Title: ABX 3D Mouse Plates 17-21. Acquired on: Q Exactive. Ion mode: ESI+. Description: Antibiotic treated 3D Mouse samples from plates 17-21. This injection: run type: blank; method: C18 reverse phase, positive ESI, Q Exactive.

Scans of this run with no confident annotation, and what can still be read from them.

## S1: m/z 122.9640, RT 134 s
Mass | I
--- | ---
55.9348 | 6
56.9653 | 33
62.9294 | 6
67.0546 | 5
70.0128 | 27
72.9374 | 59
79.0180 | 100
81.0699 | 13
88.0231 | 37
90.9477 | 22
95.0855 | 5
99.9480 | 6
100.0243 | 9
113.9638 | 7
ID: Reads as inorganic or metal-containing ion. Confidence 0.80.

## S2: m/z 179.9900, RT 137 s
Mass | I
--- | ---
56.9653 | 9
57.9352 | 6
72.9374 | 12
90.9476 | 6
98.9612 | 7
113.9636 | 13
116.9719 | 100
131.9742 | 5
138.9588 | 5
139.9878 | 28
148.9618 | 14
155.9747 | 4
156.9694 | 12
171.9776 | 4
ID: Reads as inorganic or metal-containing ion. Confidence 0.80.

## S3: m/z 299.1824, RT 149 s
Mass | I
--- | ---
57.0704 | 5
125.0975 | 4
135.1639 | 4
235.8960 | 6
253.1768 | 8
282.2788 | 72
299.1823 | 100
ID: Mass differences fit CH2O2 to 253.1768. No formula scored well. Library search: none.

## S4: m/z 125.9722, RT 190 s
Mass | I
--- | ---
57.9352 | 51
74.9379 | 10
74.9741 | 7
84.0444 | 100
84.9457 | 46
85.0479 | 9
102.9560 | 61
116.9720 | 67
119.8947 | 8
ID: Reads as inorganic or metal-containing ion. Confidence 0.80.

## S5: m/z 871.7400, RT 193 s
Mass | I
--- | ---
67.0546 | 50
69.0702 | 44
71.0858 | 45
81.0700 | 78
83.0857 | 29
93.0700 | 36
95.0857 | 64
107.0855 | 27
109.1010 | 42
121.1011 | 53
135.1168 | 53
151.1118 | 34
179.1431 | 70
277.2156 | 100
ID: No formula scored well. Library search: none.

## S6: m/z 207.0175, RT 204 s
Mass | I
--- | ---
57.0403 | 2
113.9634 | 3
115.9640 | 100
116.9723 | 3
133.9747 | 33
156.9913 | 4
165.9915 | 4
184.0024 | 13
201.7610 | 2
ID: Reads as inorganic or metal-containing ion. Confidence 0.80.

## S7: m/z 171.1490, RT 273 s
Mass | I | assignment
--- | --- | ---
72.0446 | 52 | C3H6NO+ (loss of C6H13N)
83.0860 | 21 | C6H11+ (loss of C3H8N2O)
89.0710 | 73 | C3H9N2O+ (loss of C6H10)
116.1362 | 6 | 
116.9721 | 7 | 
117.1113 | 6 | 
171.1493 | 100 | C9H19N2O+ precursor
ID: C9H19N2O+; most likely C9H18N2O as [M+H]+. No structure assigned. Confidence 0.89.
Candidates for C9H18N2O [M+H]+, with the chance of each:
3-Cyclohexyl-1,1-dimethylurea, CN(C)C(=O)NC1CCCCC1 0.14
something else 0.86

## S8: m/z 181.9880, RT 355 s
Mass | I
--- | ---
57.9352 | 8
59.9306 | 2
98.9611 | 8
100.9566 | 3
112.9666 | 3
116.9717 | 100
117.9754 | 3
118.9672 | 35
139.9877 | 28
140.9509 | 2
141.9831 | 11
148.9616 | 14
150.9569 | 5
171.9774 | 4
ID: Reads as inorganic or metal-containing ion. Confidence 0.80.

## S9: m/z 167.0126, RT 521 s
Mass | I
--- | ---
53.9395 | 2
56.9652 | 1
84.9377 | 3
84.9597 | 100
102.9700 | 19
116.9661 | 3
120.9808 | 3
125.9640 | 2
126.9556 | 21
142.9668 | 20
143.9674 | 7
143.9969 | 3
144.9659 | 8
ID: Reads as inorganic or metal-containing ion. Confidence 0.80.

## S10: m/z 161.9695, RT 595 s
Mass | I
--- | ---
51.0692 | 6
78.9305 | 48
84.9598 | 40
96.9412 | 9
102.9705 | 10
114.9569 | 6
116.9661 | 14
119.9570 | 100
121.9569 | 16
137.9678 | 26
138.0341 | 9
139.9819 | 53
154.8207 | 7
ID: Reads as inorganic or metal-containing ion. Confidence 0.80.

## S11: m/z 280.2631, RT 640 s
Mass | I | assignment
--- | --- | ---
57.0704 | 28 | C4H9+
67.0546 | 39 | C5H7+
69.0702 | 60 | C5H9+
81.0700 | 94 | C6H9+
83.0857 | 56 | C6H11+
95.0855 | 87 | C7H11+
97.1012 | 37 | C7H13+
109.1011 | 78 | C8H13+
123.1171 | 41 | C9H15+
133.1011 | 27 | C10H13+
149.1324 | 28 | C11H17+
245.2264 | 88 | C18H29+ (loss of H2O + NH3)
263.2365 | 81 | C18H31O+ (loss of NH3)
280.2629 | 100 | C18H34NO+ precursor
ID: Composition C18H34NO+; not identified further. Likely class: Fatty Acyls. Confidence 1.00.

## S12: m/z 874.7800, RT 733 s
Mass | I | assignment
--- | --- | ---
55.0548 | 29 | C4H7+
57.0704 | 31 | C4H9+
67.0544 | 62 | C5H7+
69.0703 | 38 | C5H9+
71.0858 | 29 | C5H11+
81.0698 | 88 | C6H9+
83.0856 | 49 | C6H11+
85.1011 | 22 | C6H13+
93.0699 | 29 | C7H9+
95.0854 | 100 | C7H11+
109.1015 | 44 | C8H13+
575.5060 | 44 | C37H67O4+
577.5211 | 40 | C37H69O4+
601.5191 | 39 | C39H69O4+
ID: Tentative composition C55H104NO6+.

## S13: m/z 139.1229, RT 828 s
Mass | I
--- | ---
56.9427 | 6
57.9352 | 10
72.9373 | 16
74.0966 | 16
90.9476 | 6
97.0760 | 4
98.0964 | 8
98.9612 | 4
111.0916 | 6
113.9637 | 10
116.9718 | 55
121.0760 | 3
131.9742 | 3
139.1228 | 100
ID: Composition C8H15N2+; not identified further.

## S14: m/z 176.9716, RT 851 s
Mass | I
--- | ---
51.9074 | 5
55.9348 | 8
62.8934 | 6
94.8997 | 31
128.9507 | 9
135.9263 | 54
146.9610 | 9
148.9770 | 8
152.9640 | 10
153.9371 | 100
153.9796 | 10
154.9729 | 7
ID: Reads as inorganic or metal-containing ion. Confidence 0.80.

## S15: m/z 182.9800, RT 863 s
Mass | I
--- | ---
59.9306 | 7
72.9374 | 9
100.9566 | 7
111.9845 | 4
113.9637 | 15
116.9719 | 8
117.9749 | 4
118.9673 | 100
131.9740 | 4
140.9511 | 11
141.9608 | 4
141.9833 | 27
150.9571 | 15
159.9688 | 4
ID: Reads as inorganic or metal-containing ion. Confidence 0.80.

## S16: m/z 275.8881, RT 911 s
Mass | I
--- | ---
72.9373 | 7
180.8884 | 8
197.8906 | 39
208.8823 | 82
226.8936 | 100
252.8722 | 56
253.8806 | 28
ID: Reads as inorganic or metal-containing ion. Confidence 0.80.
